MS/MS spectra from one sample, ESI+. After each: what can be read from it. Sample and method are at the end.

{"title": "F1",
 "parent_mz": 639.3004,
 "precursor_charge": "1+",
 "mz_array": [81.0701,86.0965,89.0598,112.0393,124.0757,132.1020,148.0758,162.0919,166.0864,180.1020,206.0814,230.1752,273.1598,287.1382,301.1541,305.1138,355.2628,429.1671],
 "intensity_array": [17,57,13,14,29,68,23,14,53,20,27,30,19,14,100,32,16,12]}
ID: Small ions: 132.1020 C6H14NO2+, 124.0757 C7H10NO+, 112.0393 C5H6NO2+, 89.0598 C4H9O2+, 86.0965 C5H12N+, 81.0701 C6H9+. Observed at 255 s.

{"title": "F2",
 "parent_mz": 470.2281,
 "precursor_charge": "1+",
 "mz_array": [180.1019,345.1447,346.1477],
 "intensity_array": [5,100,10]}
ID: Candidate ion formulas, none certain: C25H32N3O6+, score 0.22. Observed at 242 s.

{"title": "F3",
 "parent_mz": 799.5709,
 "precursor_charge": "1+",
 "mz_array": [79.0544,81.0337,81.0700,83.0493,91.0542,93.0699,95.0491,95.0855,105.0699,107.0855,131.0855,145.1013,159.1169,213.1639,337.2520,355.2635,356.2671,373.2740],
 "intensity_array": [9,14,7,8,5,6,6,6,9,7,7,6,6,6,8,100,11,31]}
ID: Best ion formula, uncertain: C48H79O9+. This ion alone may not settle the call. Observed at 257 s.
Peak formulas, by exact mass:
79.0544 C6H7+
81.0337 C5H5O+
81.0700 C6H9+
83.0493 C5H7O+
91.0542 C7H7+
93.0699 C7H9+
95.0491 C6H7O+
95.0855 C7H11+
105.0699 C8H9+
107.0855 C8H11+
131.0855 C10H11+
145.1013 C11H13+
159.1169 C12H15+
213.1639 C16H21+
337.2520 C24H33O+
355.2635 C24H35O2+
373.2740 C24H37O3+

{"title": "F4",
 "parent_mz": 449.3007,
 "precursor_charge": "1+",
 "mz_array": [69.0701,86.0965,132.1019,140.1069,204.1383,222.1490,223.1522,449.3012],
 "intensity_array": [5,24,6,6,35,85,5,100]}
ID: Best ion formula, uncertain: C25H41N2O5+. Observed at 245 s.
Peak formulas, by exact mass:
69.0701 C5H9+
86.0965 C5H12N+
132.1019 C6H14NO2+
140.1069 C8H14NO+
204.1383 C13H18NO+
222.1490 C13H20NO2+
449.3012 C25H41N2O5+ (precursor)

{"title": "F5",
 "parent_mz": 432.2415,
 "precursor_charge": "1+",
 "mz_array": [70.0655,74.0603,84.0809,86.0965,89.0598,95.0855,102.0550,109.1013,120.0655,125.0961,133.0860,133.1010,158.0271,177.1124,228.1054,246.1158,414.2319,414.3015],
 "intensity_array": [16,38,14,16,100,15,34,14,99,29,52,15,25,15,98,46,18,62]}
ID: Best ion formula, uncertain: C21H38NO6S+. This scan alone may not settle the call. Observed at 242 s.
Peak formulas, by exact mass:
70.0655 C4H8N+
74.0603 C3H8NO+
84.0809 C5H10N+
86.0965 C5H12N+
95.0855 C7H11+
102.0550 C4H8NO2+
109.1013 C8H13+
120.0655 C4H10NO3+
125.0961 C8H13O+
158.0271 C6H8NO2S+
228.1054 C11H18NO2S+
246.1158 C11H20NO3S+ (C10H18O3 lost)
414.2319 C21H36NO5S+ (H2O lost)

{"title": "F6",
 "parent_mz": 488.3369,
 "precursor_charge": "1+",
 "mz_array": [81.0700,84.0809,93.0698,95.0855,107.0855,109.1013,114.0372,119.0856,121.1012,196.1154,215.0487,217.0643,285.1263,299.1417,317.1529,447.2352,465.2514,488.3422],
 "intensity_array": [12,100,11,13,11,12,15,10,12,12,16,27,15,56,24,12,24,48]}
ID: Best ion formula, uncertain: C29H46NO5+. Observed at 255 s.
Peak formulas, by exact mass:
81.0700 C6H9+
84.0809 C5H10N+
93.0698 C7H9+
95.0855 C7H11+
107.0855 C8H11+
109.1013 C8H13+
119.0856 C9H11+
121.1012 C9H13+
217.0643 C16H9O+
488.3422 C29H46NO5+ (precursor)

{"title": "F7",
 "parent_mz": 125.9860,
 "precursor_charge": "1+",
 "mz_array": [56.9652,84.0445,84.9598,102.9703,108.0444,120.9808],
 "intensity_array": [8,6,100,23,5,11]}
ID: Probably not a sample metabolite as such: calcium adduct ion, CaC3H4NO2+. Observed at 242 s.

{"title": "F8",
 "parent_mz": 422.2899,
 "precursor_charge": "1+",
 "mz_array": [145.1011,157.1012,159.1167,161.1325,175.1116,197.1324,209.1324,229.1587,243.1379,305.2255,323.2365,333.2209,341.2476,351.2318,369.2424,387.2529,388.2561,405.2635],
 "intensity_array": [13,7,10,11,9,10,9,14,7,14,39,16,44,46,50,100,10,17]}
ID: [M+NH4]+ of C24H36O5; a weak lead is 3a-7,12-diketo-cholanic-acid, CC(CCC(=O)O)C1CCC2C3C(=O)CC4CC(O)CCC4(C)C3CC(=O)C12C or something close to it. Class: Steroids and steroid derivatives. Observed at 248 s.
Ranked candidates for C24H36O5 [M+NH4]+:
3a-7,12-diketo-cholanic-acid, CC(CCC(=O)O)C1CCC2C3C(=O)CC4CC(O)CCC4(C)C3CC(=O)C12C 0.34
3alpha-Hydroxy-1,7-dioxo-5beta-cholan-24-oic Acid, CC(CCC(=O)O)C1CCC2C3C(=O)CC4CC(O)CC(=O)C4(C)C3CCC12C 0.05
CC(CCC(=O)O)C1CCC2C3CC(=O)C4CC(=O)CCC4(C)C3CC(O)C12C 0.03
not listed 0.58
Peak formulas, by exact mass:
145.1011 C11H13+
157.1012 C12H13+
159.1167 C12H15+
161.1325 C12H17+
175.1116 C12H15O+
197.1324 C15H17+
209.1324 C16H17+
229.1587 C16H21O+ (C8H19NO4 lost)
305.2255 C23H29+ (CH11NO5 lost)
323.2365 C23H31O+ (CH9NO4 lost)
333.2209 C24H29O+ (H11NO4 lost)
341.2476 C23H33O2+ (CH7NO3 lost)
351.2318 C24H31O2+ (H9NO3 lost)
369.2424 C24H33O3+ (2 H2O + NH3 lost)
387.2529 C24H35O4+ (H2O + NH3 lost)
405.2635 C24H37O5+ (NH3 lost)

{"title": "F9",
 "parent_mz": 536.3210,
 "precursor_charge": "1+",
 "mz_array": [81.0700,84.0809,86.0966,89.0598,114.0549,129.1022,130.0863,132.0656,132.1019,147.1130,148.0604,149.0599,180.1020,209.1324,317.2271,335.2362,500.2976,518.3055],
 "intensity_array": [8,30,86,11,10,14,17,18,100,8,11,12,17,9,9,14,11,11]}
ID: Likely formula C29H45NO8 ([M+H]+, ion C29H46NO8+). Class: Steroids and steroid derivatives. This scan alone may not settle the call. Observed at 248 s.
Peak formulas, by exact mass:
81.0700 C6H9+
84.0809 C5H10N+
86.0966 C5H12N+
114.0549 C5H8NO2+
130.0863 C6H12NO2+
132.0656 C5H10NO3+
132.1019 C6H14NO2+
148.0604 C5H10NO4+
149.0599 C9H9O2+
180.1020 C10H14NO2+
209.1324 C16H17+

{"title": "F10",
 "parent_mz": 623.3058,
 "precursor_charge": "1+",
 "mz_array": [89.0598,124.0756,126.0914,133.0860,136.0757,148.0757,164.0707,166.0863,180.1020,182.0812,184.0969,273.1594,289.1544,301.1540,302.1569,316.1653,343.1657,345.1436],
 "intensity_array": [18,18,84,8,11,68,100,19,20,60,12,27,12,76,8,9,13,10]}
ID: Likely formula C33H42N4O8 ([M+H]+, ion C33H43N4O8+). Class: Tetrapyrroles and derivatives. This scan alone may not settle the call. Observed at 242 s.
Peak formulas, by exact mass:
124.0756 C7H10NO+
126.0914 C7H12NO+
136.0757 C8H10NO+
148.0757 C9H10NO+
164.0707 C9H10NO2+
166.0863 C9H12NO2+
180.1020 C10H14NO2+
182.0812 C9H12NO3+
184.0969 C9H14NO3+
273.1594 C16H21N2O2+
289.1544 C16H21N2O3+
301.1540 C17H21N2O3+
316.1653 C17H22N3O3+
343.1657 C19H23N2O4+
345.1436 C18H21N2O5+

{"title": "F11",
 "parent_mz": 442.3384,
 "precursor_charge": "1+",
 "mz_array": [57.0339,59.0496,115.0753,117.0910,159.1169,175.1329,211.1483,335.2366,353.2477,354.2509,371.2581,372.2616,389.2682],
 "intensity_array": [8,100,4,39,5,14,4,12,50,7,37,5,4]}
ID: Best ion formula, uncertain: C21H48NO8+. This ion alone may not settle the call. Observed at 250 s.
Peak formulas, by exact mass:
57.0339 C3H5O+
59.0496 C3H7O+
115.0753 C6H11O2+
117.0910 C6H13O2+
159.1169 C12H15+
175.1329 C9H19O3+
211.1483 C16H19+

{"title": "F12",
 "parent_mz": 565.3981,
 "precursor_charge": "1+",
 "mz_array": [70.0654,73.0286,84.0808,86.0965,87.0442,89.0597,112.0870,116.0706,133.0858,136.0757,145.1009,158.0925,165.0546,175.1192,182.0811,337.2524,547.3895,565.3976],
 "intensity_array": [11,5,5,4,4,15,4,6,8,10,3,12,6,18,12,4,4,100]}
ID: [M+H]+ of C30H52N4O6; probably Arg-CA, CC(CCC(=O)NC(CCCNC(=N)N)C(=O)O)C1CCC2C3C(O)CC4CC(O)CCC4(C)C3CC(O)C12C or a near isomer. Class: Steroids and steroid derivatives. Observed at 258 s.
Peak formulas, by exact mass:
70.0654 C4H8N+
73.0286 C3H5O2+
84.0808 C5H10N+
86.0965 C5H12N+
87.0442 C4H7O2+
112.0870 C5H10N3+
116.0706 C5H10NO2+
136.0757 C8H10NO+
145.1009 C11H13+
158.0925 C6H12N3O2+
165.0546 C9H9O3+
175.1192 C6H15N4O2+
182.0811 C9H12NO3+
565.3976 C30H53N4O6+ (precursor)

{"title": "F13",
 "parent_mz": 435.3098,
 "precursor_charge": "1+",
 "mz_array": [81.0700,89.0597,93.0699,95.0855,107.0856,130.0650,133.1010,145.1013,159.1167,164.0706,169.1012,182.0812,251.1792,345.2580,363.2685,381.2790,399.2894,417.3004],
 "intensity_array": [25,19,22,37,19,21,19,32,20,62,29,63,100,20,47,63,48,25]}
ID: Neutral losses: H2O to 417.3004, 2 H2O to 399.2894, 3 H2O to 381.2790. Small ions: 169.1012 C13H13+, 159.1167 C12H15+, 145.1013 C11H13+, 130.0650 C9H8N+, 107.0856 C8H11+, 95.0855 C7H11+, 93.0699 C7H9+, 89.0597 C4H9O2+, 81.0700 C6H9+. Observed at 244 s.

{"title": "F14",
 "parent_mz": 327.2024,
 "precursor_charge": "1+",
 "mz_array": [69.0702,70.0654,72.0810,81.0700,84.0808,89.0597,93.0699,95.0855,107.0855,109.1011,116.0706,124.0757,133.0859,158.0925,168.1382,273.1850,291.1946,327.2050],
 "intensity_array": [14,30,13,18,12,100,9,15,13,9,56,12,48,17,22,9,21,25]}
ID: Small ions: 124.0757 C7H10NO+, 116.0706 C5H10NO2+, 109.1011 C8H13+, 107.0855 C8H11+, 95.0855 C7H11+, 93.0699 C7H9+, 89.0597 C4H9O2+, 84.0808 C5H10N+, 81.0700 C6H9+, 72.0810 C4H10N+, 70.0654 C4H8N+, 69.0702 C5H9+. Candidate ion formulas, none certain: C15H27N4O4+, score 0.39. Observed at 252 s.

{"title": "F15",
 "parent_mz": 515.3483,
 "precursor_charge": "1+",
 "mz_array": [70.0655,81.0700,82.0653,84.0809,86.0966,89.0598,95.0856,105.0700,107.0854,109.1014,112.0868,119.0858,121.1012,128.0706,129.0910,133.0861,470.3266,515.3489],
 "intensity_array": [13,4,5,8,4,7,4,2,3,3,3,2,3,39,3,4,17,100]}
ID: Neutral losses: CH3NO to 470.3266. Small ions: 129.0910 C7H13O2+, 128.0706 C6H10NO2+, 121.1012 C9H13+, 119.0858 C9H11+, 112.0868 C5H10N3+, 109.1014 C8H13+, 107.0854 C8H11+, 105.0700 C8H9+, 95.0856 C7H11+, 89.0598 C4H9O2+, 86.0966 C5H12N+, 84.0809 C5H10N+, 82.0653 C5H8N+, 81.0700 C6H9+, 70.0655 C4H8N+. Candidate ion formulas, none certain: C30H47N2O5+, score 0.35. Observed at 244 s.

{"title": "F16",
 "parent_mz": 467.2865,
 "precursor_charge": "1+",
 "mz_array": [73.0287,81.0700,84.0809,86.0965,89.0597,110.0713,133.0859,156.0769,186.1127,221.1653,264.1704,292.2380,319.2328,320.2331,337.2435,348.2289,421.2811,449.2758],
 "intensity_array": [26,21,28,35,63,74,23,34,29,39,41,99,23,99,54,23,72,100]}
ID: Best ion formula, uncertain: C23H39N4O6+. Observed at 248 s.
Peak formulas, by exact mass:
73.0287 C3H5O2+
81.0700 C6H9+
84.0809 C5H10N+
86.0965 C5H12N+
110.0713 C5H8N3+
156.0769 C6H10N3O2+
186.1127 C9H16NO3+
221.1653 C13H21N2O+
264.1704 C14H22N3O2+
292.2380 C17H30N3O+ (C6H9NO5 lost)
319.2328 C14H31N4O4+ (C9H8O2 lost)
320.2331 C18H30N3O2+ (C5H9NO4 lost)
337.2435 C14H33N4O5+ (C9H6O lost)
348.2289 C19H30N3O3+ (C4H9NO3 lost)
421.2811 C22H37N4O4+ (CH2O2 lost)
449.2758 C23H37N4O5+ (H2O lost)

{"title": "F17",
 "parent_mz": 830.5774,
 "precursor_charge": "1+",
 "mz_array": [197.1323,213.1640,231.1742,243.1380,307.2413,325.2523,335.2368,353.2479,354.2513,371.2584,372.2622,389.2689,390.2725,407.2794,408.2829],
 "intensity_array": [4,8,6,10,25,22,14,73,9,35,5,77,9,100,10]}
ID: [2M+NH4]+ of C24H38O5, probably 3-alpha-7-beta-12-keto, CC(CCC(=O)O)C1CCC2C3C(O)CC4CC(O)CCC4(C)C3CC(=O)C12C. Class: Steroids and steroid derivatives. This ion alone may not settle the call. Observed at 246 s.
Peak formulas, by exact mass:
197.1323 C15H17+
213.1640 C16H21+
231.1742 C16H23O+
243.1380 C16H19O2+
307.2413 C23H31+
325.2523 C23H33O+
335.2368 C24H31O+
353.2479 C24H33O2+
371.2584 C24H35O3+
389.2689 C24H37O4+
407.2794 C24H39O5+

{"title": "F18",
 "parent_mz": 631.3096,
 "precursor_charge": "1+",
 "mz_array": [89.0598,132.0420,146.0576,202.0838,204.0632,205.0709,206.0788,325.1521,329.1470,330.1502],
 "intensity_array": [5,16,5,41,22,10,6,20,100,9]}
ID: Best ion formula, uncertain: C33H44N4NaO7+. Observed at 250 s.
Ranked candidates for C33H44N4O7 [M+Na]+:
CCC1=C(C)C(Cc2[nH]c(Cc3[nH]c(CC4NC(=O)C(C)=C4CCO)c(C)c3CCC(=O)O)c(CCC(=O)O)c2C)NC1=O 0.25
not listed 0.75
Peak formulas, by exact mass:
132.0420 C6H7NNaO+
146.0576 C7H9NNaO+
202.0838 C10H13NNaO2+
204.0632 C9H11NNaO3+
206.0788 C9H13NNaO3+

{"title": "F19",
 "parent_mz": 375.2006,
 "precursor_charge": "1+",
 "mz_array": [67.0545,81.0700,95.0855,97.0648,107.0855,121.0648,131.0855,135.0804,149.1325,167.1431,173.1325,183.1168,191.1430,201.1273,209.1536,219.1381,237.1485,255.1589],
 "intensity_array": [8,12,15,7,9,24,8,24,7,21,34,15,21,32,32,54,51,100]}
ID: Likely formula C18H30O8 ([M+H]+, ion C18H31O8+). Observed at 242 s.
Peak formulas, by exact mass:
67.0545 C5H7+
81.0700 C6H9+
95.0855 C7H11+
97.0648 C6H9O+
107.0855 C8H11+
121.0648 C8H9O+
131.0855 C10H11+
135.0804 C9H11O+
149.1325 C11H17+
167.1431 C11H19O+
173.1325 C13H17+
183.1168 C14H15+ (C4H16O8 lost)
191.1430 C13H19O+ (C5H12O7 lost)
201.1273 C14H17O+ (C4H14O7 lost)
209.1536 C13H21O2+ (C5H10O6 lost)
237.1485 C14H21O3+ (C4H10O5 lost)
255.1589 C14H23O4+ (C4H8O4 lost)

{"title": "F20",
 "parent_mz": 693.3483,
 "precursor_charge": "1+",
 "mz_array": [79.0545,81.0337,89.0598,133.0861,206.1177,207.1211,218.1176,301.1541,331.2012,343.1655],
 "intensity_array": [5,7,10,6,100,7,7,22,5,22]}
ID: Small ions: 89.0598 C4H9O2+, 81.0337 C5H5O+. Observed at 251 s.

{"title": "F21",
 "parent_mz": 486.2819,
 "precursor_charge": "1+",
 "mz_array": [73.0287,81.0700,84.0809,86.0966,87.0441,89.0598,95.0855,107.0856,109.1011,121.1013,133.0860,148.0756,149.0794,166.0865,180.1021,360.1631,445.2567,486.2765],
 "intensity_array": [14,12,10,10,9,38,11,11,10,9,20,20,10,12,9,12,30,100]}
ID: Candidate ion formulas, none certain: C21H45NO9P+, score 0.58. If right, neutral C21H44NO9P, [M+H]+. Assuming C21H45NO9P+: peaks explained: 445.2567 C19H42O9P+, 180.1021 C10H14NO2+, 166.0865 C9H12NO2+, 148.0756 C9H10NO+, 121.1013 C9H13+, 109.1011 C8H13+, 107.0856 C8H11+, 95.0855 C7H11+, 89.0598 C4H9O2+, 87.0441 C4H7O2+, 86.0966 C5H12N+, 84.0809 C5H10N+, 81.0700 C6H9+, 73.0287 C3H5O2+. Observed at 250 s.

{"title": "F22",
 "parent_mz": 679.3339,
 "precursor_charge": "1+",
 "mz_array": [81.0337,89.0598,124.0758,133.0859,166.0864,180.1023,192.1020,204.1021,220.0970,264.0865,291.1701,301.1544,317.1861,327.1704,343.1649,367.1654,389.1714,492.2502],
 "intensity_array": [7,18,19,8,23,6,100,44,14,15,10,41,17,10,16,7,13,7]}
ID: Small ions: 124.0758 C7H10NO+, 89.0598 C4H9O2+, 81.0337 C5H5O+. Observed at 249 s.

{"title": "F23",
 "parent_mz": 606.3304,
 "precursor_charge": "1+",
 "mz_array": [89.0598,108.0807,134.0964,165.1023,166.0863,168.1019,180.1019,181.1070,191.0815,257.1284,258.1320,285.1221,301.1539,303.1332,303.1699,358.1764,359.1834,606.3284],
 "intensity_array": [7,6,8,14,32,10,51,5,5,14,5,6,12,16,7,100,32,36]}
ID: Small ions: 165.1023 C9H13N2O+, 134.0964 C9H12N+, 108.0807 C7H10N+, 89.0598 C4H9O2+. Observed at 252 s.

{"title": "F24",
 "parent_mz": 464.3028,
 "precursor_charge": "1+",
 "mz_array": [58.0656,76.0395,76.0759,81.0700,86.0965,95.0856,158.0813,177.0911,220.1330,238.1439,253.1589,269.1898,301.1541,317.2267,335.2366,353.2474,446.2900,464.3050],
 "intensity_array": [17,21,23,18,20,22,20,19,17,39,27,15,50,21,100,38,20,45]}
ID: Best ion formula, uncertain: C26H42NO6+. This scan alone may not settle the call. Observed at 253 s.
Peak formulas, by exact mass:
81.0700 C6H9+
95.0856 C7H11+
158.0813 C7H12NO3+
177.0911 C11H13O2+
220.1330 C13H18NO2+
238.1439 C13H20NO3+
253.1589 C18H21O+
269.1898 C19H25O+ (C7H17NO5 lost)
317.2267 C24H29+ (C2H13NO6 lost)
335.2366 C24H31O+ (C2H11NO5 lost)
353.2474 C24H33O2+ (C2H9NO4 lost)
446.2900 C26H40NO5+ (H2O lost)
464.3050 C26H42NO6+ (precursor)

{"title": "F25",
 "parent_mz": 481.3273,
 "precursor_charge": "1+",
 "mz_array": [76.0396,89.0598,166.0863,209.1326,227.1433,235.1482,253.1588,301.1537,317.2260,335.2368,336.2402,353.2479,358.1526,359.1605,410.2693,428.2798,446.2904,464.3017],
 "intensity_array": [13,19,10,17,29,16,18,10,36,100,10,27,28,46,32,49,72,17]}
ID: Tentatively 7-oxo-glycodeoxycholate, CC(CCC(=O)NCC(=O)O)C1CCC2C3C(=O)CC4CC(O)CCC4(C)C3CC(O)C12C (C26H41NO6, [M+NH4]+). Observed at 250 s.
Ranked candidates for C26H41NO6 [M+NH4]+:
7-oxo-glycodeoxycholate, CC(CCC(=O)NCC(=O)O)C1CCC2C3C(=O)CC4CC(O)CCC4(C)C3CC(O)C12C 0.58
not listed 0.42
Peak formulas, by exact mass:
76.0396 C2H6NO2+
166.0863 C9H12NO2+
209.1326 C16H17+
227.1433 C16H19O+
235.1482 C18H19+
253.1588 C18H21O+
317.2260 C24H29+ (C2H16N2O6 lost)
335.2368 C24H31O+ (C2H14N2O5 lost)
353.2479 C24H33O2+ (C2H12N2O4 lost)
410.2693 C26H36NO3+ (H9NO3 lost)
428.2798 C26H38NO4+ (2 H2O + NH3 lost)
446.2904 C26H40NO5+ (H2O + NH3 lost)
464.3017 C26H42NO6+ (NH3 lost)

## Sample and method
Organism or sample type: Homo sapiens
Acquired on: Q Exactive
Study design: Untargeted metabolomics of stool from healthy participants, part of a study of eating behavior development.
Material: stool
Clinical group: healthy
Extract: ethanol-water (9:1)
Method: C18 RP-UHPLC, Q Exactive, positive mode
Project: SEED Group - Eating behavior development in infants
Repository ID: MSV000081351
